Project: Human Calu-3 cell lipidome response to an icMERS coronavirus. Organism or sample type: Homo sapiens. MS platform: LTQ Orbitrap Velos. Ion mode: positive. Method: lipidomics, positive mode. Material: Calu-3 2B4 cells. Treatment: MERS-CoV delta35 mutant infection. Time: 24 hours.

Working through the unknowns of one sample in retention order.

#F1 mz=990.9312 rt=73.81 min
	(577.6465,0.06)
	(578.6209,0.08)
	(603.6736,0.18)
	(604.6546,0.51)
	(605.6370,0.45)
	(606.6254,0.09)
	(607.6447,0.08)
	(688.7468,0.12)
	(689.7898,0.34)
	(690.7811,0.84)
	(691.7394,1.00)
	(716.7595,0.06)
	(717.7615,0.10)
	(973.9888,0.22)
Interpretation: Best ion formula, uncertain: C63H122NO6+. What was isolated is the M+2 isotope of that ion.

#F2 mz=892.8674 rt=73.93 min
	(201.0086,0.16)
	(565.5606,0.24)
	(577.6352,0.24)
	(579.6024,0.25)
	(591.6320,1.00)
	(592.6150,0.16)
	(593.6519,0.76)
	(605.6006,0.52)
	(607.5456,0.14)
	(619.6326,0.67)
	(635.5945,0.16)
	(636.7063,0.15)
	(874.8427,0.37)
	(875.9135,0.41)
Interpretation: Best ion formula, uncertain: C57H114NO5+.

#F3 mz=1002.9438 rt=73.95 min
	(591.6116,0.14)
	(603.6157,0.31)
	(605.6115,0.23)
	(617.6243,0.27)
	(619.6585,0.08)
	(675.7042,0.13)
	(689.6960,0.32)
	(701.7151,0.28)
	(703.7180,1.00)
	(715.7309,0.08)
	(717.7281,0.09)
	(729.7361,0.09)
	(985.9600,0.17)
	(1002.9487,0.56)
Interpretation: Best ion formula, uncertain: C64H124NO6+. This scan alone may not settle the call.

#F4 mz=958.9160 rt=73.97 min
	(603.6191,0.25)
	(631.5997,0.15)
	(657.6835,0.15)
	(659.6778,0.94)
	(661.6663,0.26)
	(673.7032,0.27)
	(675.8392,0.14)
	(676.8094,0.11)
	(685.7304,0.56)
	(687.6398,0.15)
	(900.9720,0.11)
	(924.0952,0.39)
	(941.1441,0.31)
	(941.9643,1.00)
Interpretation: Best ion formula, uncertain: C62H120NO5+. This scan alone may not settle the call.

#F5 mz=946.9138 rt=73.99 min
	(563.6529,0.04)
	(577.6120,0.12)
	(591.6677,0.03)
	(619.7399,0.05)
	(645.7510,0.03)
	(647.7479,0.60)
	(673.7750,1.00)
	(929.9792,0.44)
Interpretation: Best ion formula, uncertain: C61H120NO5+. This scan alone may not settle the call.

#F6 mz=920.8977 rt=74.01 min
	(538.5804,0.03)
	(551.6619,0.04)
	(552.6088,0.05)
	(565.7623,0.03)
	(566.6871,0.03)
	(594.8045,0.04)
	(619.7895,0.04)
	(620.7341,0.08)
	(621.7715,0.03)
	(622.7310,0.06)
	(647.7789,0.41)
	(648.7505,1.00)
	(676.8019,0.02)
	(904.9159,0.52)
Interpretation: Best ion formula, uncertain: C59H118NO5+. This scan alone may not settle the call.

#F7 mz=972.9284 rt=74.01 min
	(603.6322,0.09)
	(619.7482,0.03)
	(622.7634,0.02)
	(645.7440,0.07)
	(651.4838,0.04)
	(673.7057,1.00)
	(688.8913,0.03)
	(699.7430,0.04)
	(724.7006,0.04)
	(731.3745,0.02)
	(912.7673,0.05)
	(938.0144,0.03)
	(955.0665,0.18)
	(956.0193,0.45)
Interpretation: Best ion formula, uncertain: C63H122NO5+. This scan alone may not settle the call.

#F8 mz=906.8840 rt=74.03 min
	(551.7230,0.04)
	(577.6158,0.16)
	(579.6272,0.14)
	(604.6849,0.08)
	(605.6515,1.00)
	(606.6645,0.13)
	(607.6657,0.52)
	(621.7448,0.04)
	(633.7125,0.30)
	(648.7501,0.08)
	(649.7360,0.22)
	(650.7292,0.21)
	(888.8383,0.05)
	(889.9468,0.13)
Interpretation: Best ion formula, uncertain: C58H116NO5+. This scan alone may not settle the call.

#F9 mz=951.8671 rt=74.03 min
	(97.1012,0.01) C7H13+
	(111.1169,0.01) C8H15+
	(647.6350,0.02)
	(648.6384,0.01)
	(669.6174,0.02)
	(670.6197,0.01)
	(673.6505,0.01)
	(674.6553,0.01)
	(695.6318,0.01) C45H84NaO3+
	(696.6349,0.01)
	(951.8730,1.00) precursor
Interpretation: Best ion formula, uncertain: C61H116NaO5+. This ion alone may not settle the call.

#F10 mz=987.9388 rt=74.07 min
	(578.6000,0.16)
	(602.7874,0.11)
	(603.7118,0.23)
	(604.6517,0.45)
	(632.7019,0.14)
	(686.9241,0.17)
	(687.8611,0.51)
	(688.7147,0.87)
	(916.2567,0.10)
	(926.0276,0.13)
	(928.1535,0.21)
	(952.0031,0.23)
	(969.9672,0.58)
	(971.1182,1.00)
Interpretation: Best ion formula, uncertain: C63H123N2O5+. This ion alone may not settle the call.

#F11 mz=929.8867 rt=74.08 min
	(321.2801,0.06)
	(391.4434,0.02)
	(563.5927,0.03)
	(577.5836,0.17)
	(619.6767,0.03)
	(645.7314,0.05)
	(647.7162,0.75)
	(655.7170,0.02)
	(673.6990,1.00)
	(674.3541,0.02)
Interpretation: Best ion formula, uncertain: C61H117O5+. This scan alone may not settle the call. Much of the strong signal is not assigned to this ion.

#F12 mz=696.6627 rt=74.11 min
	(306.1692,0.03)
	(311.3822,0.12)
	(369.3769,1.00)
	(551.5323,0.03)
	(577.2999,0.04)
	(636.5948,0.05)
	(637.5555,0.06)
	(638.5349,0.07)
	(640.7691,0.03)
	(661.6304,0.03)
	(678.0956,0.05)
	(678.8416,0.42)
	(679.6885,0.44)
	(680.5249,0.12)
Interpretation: Best ion formula, uncertain: C47H86NO2+. This scan alone may not settle the call.

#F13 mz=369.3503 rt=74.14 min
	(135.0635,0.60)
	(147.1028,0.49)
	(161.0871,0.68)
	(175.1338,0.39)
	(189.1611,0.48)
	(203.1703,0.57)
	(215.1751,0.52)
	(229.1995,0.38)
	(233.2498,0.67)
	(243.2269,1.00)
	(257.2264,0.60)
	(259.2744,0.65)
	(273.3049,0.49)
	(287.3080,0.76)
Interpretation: Ion formula C27H45+; adduct and structure open. This scan alone may not settle the call. Much of the strong signal is not assigned to this ion.

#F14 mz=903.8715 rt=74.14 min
	(95.0853,0.07) C7H11+
	(97.1011,0.26) C7H13+
	(103.0752,0.05) C5H11O2+
	(109.1011,0.06) C8H13+
	(111.1169,0.14) C8H15+
	(123.1167,0.04)
	(125.1325,0.05) C9H17+
	(239.2378,0.05) C16H31O+
	(257.2477,1.00) C16H33O2+
	(285.2791,0.15) C18H37O2+
	(313.2731,0.03)
	(551.5038,0.07) C35H67O4+
	(604.5389,0.05)
	(647.6354,0.07) C43H83O3+
Interpretation: Best ion formula, uncertain: C59H115O5+.

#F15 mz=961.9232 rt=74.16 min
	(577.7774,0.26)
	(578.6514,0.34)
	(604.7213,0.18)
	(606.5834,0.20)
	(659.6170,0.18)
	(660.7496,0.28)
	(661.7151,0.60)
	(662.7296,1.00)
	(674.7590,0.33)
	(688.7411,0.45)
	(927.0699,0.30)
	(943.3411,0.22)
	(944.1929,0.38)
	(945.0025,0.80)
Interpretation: Best ion formula, uncertain: C61H121N2O5+. This ion alone may not settle the call.

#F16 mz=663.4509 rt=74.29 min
	(95.0855,0.06) C7H11+
	(97.1011,0.08) C7H13+
	(109.1013,0.04) C8H13+
	(111.1169,0.06) C8H15+
	(356.3893,0.07)
	(439.2063,0.04)
	(495.2665,0.69) C30H40O4P+
	(551.3290,1.00) C34H48O4P+
	(607.3917,0.53) C38H56O4P+ (loss of C4H8)
	(663.4567,0.10) precursor
Interpretation: Tentatively Tris(2,4-di-tert-butylphenyl)phosphate, CC(C)(C)c1ccc(OP(=O)(Oc2ccc(C(C)(C)C)cc2C(C)(C)C)Oc2ccc(C(C)(C)C)cc2C(C)(C)C)c(C(C)(C)C)c1 (C42H63O4P, [M+H]+). Likely class: Organic phosphoric acids and derivatives.
Possible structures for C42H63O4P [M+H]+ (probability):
- 53% Tris(2,4-di-tert-butylphenyl)phosphate, CC(C)(C)c1ccc(OP(=O)(Oc2ccc(C(C)(C)C)cc2C(C)(C)C)Oc2ccc(C(C)(C)C)cc2C(C)(C)C)c(C(C)(C)C)c1
- 4% tris(3,5-ditert-butylphenyl) phosphate, CC(C)(C)c1cc(OP(=O)(Oc2cc(C(C)(C)C)cc(C(C)(C)C)c2)Oc2cc(C(C)(C)C)cc(C(C)(C)C)c2)cc(C(C)(C)C)c1
- 43% something else

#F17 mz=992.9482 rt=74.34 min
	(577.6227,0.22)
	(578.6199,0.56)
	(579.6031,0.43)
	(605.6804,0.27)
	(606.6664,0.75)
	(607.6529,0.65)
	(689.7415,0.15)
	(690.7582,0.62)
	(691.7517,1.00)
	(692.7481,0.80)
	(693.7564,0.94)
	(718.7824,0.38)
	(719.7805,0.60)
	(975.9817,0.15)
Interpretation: Best ion formula, uncertain: C63H124NO6+. What was isolated is the M+2 isotope of that ion.

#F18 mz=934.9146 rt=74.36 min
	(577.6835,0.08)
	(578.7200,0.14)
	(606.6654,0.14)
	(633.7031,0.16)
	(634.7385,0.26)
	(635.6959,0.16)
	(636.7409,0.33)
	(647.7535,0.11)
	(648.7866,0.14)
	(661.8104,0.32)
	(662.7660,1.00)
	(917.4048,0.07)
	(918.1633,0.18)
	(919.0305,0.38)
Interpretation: Best ion formula, uncertain: C60H120NO5+. This scan alone may not settle the call.

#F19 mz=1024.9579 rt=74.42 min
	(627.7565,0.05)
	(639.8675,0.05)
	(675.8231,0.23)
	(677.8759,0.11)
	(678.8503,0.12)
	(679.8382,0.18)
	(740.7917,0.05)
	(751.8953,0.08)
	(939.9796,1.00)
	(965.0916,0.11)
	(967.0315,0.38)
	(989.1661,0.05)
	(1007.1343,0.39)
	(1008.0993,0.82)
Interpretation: Best ion formula, uncertain: C67H126NO5+. This scan alone may not settle the call.

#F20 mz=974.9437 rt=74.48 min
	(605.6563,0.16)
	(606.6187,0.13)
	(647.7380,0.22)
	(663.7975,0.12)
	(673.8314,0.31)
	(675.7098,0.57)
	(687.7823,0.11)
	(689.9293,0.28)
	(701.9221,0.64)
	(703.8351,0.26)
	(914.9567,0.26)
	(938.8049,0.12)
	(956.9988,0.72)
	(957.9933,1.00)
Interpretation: Best ion formula, uncertain: C63H124NO5+. This scan alone may not settle the call.

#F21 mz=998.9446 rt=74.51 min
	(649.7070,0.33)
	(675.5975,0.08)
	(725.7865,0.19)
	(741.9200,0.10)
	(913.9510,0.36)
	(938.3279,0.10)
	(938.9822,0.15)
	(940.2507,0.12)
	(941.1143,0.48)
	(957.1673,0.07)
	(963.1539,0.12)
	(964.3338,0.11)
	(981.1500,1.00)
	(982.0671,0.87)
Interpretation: Best ion formula, uncertain: C65H124NO5+. This scan alone may not settle the call.

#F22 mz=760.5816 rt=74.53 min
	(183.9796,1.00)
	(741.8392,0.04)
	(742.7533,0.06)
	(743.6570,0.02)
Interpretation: Tentatively the lipid PC 34:1 (C42H82NO8P, [M+H]+). This scan alone may not settle the call.

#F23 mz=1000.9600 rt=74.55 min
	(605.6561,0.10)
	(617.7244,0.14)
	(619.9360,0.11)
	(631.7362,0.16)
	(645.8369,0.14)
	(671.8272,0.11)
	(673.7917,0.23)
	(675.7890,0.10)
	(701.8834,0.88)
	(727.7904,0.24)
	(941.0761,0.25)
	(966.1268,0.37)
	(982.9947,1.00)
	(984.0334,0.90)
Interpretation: Best ion formula, uncertain: C65H126NO5+. This scan alone may not settle the call.

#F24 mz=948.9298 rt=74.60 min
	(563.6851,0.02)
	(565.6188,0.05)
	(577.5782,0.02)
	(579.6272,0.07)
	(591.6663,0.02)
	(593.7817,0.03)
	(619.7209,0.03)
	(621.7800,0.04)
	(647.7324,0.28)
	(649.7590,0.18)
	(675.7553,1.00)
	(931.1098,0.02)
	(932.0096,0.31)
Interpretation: Best ion formula, uncertain: C61H122NO5+. This scan alone may not settle the call.

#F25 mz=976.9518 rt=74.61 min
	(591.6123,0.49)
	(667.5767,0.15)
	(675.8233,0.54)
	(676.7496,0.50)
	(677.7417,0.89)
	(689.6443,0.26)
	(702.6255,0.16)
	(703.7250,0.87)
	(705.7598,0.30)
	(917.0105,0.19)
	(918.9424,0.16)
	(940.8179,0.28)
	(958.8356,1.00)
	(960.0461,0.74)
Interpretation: Best ion formula, uncertain: C63H124NO5+. What was isolated is the M+2 isotope of that ion.

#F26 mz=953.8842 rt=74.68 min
	(647.6352,0.01)
	(649.6506,0.02) C43H85O3+
	(650.6547,0.01)
	(669.6183,0.01) C43H82NaO3+
	(671.6335,0.01)
	(675.6666,0.01)
	(676.6706,0.01)
	(697.6487,0.01) C45H86NaO3+
	(953.8878,1.00) precursor
Interpretation: Best ion formula, uncertain: C61H118NaO5+.

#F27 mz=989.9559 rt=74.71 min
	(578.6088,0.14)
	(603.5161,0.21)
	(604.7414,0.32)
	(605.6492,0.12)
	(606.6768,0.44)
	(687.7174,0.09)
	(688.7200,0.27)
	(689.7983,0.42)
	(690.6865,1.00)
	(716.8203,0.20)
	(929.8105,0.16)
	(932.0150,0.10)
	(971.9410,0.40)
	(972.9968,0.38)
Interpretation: Best ion formula, uncertain: C63H125N2O5+. This ion alone may not settle the call.

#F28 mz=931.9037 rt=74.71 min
	(95.0854,0.12) C7H11+
	(97.1011,0.37) C7H13+
	(103.0752,0.06) C5H11O2+
	(109.1011,0.12) C8H13+
	(111.1168,0.22) C8H15+
	(123.1169,0.07) C9H15+
	(125.1327,0.08) C9H17+
	(135.1170,0.05) C10H15+
	(257.2478,0.64) C16H33O2+
	(285.2792,1.00) C18H37O2+
	(369.3721,0.08) C24H49O2+
	(579.5369,0.10) C37H71O4+
	(647.6345,0.07) C43H83O3+
	(675.6650,0.11) C45H87O3+
Interpretation: Best ion formula, uncertain: C61H119O5+.

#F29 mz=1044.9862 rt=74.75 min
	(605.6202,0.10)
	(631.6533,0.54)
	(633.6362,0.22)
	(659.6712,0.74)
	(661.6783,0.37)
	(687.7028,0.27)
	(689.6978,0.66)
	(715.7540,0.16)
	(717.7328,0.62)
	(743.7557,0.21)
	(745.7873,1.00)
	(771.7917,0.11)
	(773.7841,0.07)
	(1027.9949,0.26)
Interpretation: Best ion formula, uncertain: C67H130NO6+. This scan alone may not settle the call.
